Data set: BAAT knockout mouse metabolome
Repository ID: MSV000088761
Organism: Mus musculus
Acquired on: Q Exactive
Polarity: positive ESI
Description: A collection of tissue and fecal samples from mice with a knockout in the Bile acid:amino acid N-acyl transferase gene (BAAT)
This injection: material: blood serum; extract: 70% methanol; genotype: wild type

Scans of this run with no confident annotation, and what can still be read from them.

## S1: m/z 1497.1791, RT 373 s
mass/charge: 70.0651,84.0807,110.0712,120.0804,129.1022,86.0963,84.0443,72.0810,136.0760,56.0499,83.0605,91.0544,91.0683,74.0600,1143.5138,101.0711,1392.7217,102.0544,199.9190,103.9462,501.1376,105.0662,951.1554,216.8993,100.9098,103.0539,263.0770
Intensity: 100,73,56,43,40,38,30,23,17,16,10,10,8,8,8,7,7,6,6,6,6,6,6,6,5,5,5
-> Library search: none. Formula: undetermined. By mass alone: 136.0760 C8H10NO+, 129.1022 C6H13N2O+, 110.0712 C5H8N3+, 105.0662 C3H9N2O2+, 103.0539 C8H7+, 102.0544 C4H8NO2+, 101.0711 C4H9N2O+, 91.0544 C7H7+, 86.0963 C5H12N+, 84.0807 C5H10N+, 84.0443 C4H6NO+, 83.0605 C4H7N2+, 74.0600 C3H8NO+, 72.0810 C4H10N+, 70.0651 C4H8N+, 56.0499 C3H6N+.

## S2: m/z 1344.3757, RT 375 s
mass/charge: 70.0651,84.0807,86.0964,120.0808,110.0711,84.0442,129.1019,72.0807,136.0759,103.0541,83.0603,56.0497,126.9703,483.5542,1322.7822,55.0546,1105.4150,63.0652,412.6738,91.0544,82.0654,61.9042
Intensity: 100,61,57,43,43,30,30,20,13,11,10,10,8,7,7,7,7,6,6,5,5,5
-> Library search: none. Formula: undetermined. By mass alone: 136.0759 C8H10NO+, 129.1019 C6H13N2O+, 110.0711 C5H8N3+, 103.0541 C8H7+, 91.0544 C7H7+, 86.0964 C5H12N+, 84.0807 C5H10N+, 84.0442 C4H6NO+, 83.0603 C4H7N2+, 82.0654 C5H8N+, 72.0807 C4H10N+, 70.0651 C4H8N+, 56.0497 C3H6N+, 55.0546 C4H7+.

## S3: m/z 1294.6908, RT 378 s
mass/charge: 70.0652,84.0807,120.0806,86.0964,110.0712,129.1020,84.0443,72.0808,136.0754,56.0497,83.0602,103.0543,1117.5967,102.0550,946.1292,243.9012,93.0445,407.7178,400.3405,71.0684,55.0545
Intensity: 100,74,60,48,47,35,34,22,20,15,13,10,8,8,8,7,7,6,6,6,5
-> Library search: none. Formula: undetermined. By mass alone: 136.0754 C8H10NO+, 129.1020 C6H13N2O+, 110.0712 C5H8N3+, 103.0543 C8H7+, 102.0550 C4H8NO2+, 93.0445 C5H5N2+, 86.0964 C5H12N+, 84.0807 C5H10N+, 84.0443 C4H6NO+, 83.0602 C4H7N2+, 72.0808 C4H10N+, 70.0652 C4H8N+, 56.0497 C3H6N+, 55.0545 C4H7+.

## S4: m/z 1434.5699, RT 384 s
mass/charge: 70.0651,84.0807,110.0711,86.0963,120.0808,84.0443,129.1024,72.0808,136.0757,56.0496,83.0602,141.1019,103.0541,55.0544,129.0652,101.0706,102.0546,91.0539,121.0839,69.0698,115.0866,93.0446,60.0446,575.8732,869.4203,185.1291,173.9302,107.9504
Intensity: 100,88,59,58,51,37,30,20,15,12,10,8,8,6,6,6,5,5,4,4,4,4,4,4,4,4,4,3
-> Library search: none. Formula: undetermined. By mass alone: 141.1019 C7H13N2O+, 136.0757 C8H10NO+, 129.1024 C6H13N2O+, 129.0652 C5H9N2O2+, 110.0711 C5H8N3+, 103.0541 C8H7+, 101.0706 C4H9N2O+, 86.0963 C5H12N+, 84.0807 C5H10N+, 84.0443 C4H6NO+, 83.0602 C4H7N2+, 72.0808 C4H10N+, 70.0651 C4H8N+, 56.0496 C3H6N+, 55.0544 C4H7+.

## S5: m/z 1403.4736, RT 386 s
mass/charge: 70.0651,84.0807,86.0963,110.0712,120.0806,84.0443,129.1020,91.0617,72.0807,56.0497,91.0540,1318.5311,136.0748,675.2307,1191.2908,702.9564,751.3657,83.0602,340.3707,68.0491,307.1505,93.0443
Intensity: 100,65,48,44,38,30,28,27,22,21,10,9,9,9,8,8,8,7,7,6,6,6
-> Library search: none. Formula: undetermined. By mass alone: 129.1020 C6H13N2O+, 110.0712 C5H8N3+, 93.0443 C5H5N2+, 91.0540 C7H7+, 86.0963 C5H12N+, 84.0807 C5H10N+, 84.0443 C4H6NO+, 83.0602 C4H7N2+, 72.0807 C4H10N+, 70.0651 C4H8N+, 68.0491 C4H6N+, 56.0497 C3H6N+.

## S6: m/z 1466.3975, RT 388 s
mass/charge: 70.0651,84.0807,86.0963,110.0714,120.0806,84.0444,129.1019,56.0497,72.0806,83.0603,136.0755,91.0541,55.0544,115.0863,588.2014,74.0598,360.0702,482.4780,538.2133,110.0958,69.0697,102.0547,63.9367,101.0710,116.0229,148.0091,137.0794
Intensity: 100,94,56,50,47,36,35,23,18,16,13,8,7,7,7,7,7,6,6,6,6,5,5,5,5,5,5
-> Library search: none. Formula: undetermined. By mass alone: 136.0755 C8H10NO+, 129.1019 C6H13N2O+, 115.0863 C5H11N2O+, 110.0958 C7H12N+, 110.0714 C5H8N3+, 102.0547 C4H8NO2+, 101.0710 C4H9N2O+, 91.0541 C7H7+, 86.0963 C5H12N+, 84.0807 C5H10N+, 84.0444 C4H6NO+, 83.0603 C4H7N2+, 74.0598 C3H8NO+, 72.0806 C4H10N+, 70.0651 C4H8N+, 69.0697 C5H9+, 56.0497 C3H6N+, 55.0544 C4H7+.

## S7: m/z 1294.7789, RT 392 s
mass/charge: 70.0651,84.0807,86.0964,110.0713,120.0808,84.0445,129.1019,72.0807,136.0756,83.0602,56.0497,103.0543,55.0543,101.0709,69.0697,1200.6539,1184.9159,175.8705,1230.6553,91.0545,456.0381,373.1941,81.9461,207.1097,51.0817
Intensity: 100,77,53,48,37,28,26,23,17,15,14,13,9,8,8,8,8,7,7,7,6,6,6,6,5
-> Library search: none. Formula: undetermined. By mass alone: 136.0756 C8H10NO+, 129.1019 C6H13N2O+, 110.0713 C5H8N3+, 103.0543 C8H7+, 101.0709 C4H9N2O+, 91.0545 C7H7+, 86.0964 C5H12N+, 84.0807 C5H10N+, 84.0445 C4H6NO+, 83.0602 C4H7N2+, 72.0807 C4H10N+, 70.0651 C4H8N+, 69.0697 C5H9+, 56.0497 C3H6N+, 55.0543 C4H7+.

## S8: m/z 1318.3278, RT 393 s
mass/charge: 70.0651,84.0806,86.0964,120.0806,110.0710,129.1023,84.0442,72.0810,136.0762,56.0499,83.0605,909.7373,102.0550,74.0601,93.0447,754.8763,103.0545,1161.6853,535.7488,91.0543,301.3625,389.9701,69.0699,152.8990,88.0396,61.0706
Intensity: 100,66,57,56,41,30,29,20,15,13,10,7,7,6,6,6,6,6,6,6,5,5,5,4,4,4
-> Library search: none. Formula: undetermined. By mass alone: 129.1023 C6H13N2O+, 110.0710 C5H8N3+, 103.0545 C8H7+, 102.0550 C4H8NO2+, 93.0447 C5H5N2+, 91.0543 C7H7+, 86.0964 C5H12N+, 84.0806 C5H10N+, 84.0442 C4H6NO+, 83.0605 C4H7N2+, 74.0601 C3H8NO+, 72.0810 C4H10N+, 70.0651 C4H8N+, 56.0499 C3H6N+.

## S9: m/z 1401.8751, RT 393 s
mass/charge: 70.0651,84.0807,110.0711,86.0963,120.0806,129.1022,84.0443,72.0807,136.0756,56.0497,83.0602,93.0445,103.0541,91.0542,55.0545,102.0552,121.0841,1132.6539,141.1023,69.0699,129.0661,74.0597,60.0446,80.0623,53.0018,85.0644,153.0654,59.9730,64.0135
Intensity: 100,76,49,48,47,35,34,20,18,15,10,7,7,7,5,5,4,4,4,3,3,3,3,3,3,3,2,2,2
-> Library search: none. Formula: undetermined. By mass alone: 136.0756 C8H10NO+, 129.1022 C6H13N2O+, 110.0711 C5H8N3+, 103.0541 C8H7+, 102.0552 C4H8NO2+, 93.0445 C5H5N2+, 91.0542 C7H7+, 86.0963 C5H12N+, 84.0807 C5H10N+, 84.0443 C4H6NO+, 83.0602 C4H7N2+, 72.0807 C4H10N+, 70.0651 C4H8N+, 56.0497 C3H6N+, 55.0545 C4H7+.

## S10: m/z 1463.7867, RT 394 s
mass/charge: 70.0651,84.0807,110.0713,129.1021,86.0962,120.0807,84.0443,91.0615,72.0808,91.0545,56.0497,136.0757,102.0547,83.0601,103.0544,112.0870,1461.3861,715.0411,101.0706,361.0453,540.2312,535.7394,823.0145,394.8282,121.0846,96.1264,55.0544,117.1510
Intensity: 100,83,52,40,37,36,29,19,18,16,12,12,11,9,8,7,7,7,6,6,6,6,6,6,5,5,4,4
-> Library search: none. Formula: undetermined. By mass alone: 136.0757 C8H10NO+, 129.1021 C6H13N2O+, 112.0870 C5H10N3+, 110.0713 C5H8N3+, 103.0544 C8H7+, 102.0547 C4H8NO2+, 101.0706 C4H9N2O+, 91.0545 C7H7+, 86.0962 C5H12N+, 84.0807 C5H10N+, 84.0443 C4H6NO+, 83.0601 C4H7N2+, 72.0808 C4H10N+, 70.0651 C4H8N+, 56.0497 C3H6N+.

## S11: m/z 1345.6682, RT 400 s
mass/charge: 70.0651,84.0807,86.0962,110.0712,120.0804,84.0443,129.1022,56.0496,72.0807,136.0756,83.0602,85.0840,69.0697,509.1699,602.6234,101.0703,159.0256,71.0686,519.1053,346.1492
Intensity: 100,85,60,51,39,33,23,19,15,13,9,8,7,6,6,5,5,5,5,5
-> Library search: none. Formula: undetermined. By mass alone: 136.0756 C8H10NO+, 129.1022 C6H13N2O+, 110.0712 C5H8N3+, 101.0703 C4H9N2O+, 86.0962 C5H12N+, 84.0807 C5H10N+, 84.0443 C4H6NO+, 83.0602 C4H7N2+, 72.0807 C4H10N+, 70.0651 C4H8N+, 69.0697 C5H9+, 56.0496 C3H6N+.

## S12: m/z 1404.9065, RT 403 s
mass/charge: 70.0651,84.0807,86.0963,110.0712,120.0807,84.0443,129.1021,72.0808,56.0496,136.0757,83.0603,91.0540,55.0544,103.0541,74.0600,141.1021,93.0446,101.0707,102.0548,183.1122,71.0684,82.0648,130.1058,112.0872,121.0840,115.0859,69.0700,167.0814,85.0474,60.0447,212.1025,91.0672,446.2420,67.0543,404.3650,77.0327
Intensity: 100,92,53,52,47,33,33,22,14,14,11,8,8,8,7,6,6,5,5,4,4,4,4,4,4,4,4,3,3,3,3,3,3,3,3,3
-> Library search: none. Formula: undetermined. By mass alone: 141.1021 C7H13N2O+, 136.0757 C8H10NO+, 129.1021 C6H13N2O+, 110.0712 C5H8N3+, 103.0541 C8H7+, 101.0707 C4H9N2O+, 93.0446 C5H5N2+, 91.0540 C7H7+, 86.0963 C5H12N+, 84.0807 C5H10N+, 84.0443 C4H6NO+, 83.0603 C4H7N2+, 74.0600 C3H8NO+, 72.0808 C4H10N+, 70.0651 C4H8N+, 56.0496 C3H6N+, 55.0544 C4H7+.

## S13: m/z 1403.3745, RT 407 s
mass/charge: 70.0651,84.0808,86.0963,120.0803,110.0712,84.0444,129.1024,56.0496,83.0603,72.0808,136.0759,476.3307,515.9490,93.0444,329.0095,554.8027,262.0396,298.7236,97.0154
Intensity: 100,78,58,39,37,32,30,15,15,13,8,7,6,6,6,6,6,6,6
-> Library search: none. Formula: undetermined. By mass alone: 136.0759 C8H10NO+, 129.1024 C6H13N2O+, 110.0712 C5H8N3+, 93.0444 C5H5N2+, 86.0963 C5H12N+, 84.0808 C5H10N+, 84.0444 C4H6NO+, 83.0603 C4H7N2+, 72.0808 C4H10N+, 70.0651 C4H8N+, 56.0496 C3H6N+.

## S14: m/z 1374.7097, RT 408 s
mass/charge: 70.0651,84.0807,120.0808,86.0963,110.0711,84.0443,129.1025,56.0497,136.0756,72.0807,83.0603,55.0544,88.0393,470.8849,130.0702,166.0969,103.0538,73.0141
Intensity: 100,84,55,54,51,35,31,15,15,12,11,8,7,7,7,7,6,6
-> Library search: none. Formula: undetermined. By mass alone: 166.0969 C8H12N3O+, 136.0756 C8H10NO+, 129.1025 C6H13N2O+, 110.0711 C5H8N3+, 103.0538 C8H7+, 88.0393 C3H6NO2+, 86.0963 C5H12N+, 84.0807 C5H10N+, 84.0443 C4H6NO+, 83.0603 C4H7N2+, 72.0807 C4H10N+, 70.0651 C4H8N+, 56.0497 C3H6N+, 55.0544 C4H7+.

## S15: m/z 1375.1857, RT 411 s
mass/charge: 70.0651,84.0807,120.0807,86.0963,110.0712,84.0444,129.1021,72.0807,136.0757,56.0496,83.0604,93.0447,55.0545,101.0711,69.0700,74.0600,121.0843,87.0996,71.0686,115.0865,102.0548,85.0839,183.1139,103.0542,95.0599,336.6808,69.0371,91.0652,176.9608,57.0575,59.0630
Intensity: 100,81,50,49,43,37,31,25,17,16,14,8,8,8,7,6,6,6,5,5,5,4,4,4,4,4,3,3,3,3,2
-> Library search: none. Formula: undetermined. By mass alone: 136.0757 C8H10NO+, 129.1021 C6H13N2O+, 115.0865 C5H11N2O+, 110.0712 C5H8N3+, 101.0711 C4H9N2O+, 93.0447 C5H5N2+, 86.0963 C5H12N+, 84.0807 C5H10N+, 84.0444 C4H6NO+, 83.0604 C4H7N2+, 74.0600 C3H8NO+, 72.0807 C4H10N+, 70.0651 C4H8N+, 69.0700 C5H9+, 56.0496 C3H6N+, 55.0545 C4H7+.

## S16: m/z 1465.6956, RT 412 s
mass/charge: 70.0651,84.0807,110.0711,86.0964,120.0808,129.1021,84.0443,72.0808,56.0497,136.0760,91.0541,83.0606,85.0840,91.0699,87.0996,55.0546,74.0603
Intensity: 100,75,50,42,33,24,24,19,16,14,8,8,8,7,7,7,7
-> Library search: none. Formula: undetermined. By mass alone: 136.0760 C8H10NO+, 129.1021 C6H13N2O+, 110.0711 C5H8N3+, 91.0541 C7H7+, 86.0964 C5H12N+, 84.0807 C5H10N+, 84.0443 C4H6NO+, 83.0606 C4H7N2+, 74.0603 C3H8NO+, 72.0808 C4H10N+, 70.0651 C4H8N+, 56.0497 C3H6N+, 55.0546 C4H7+.
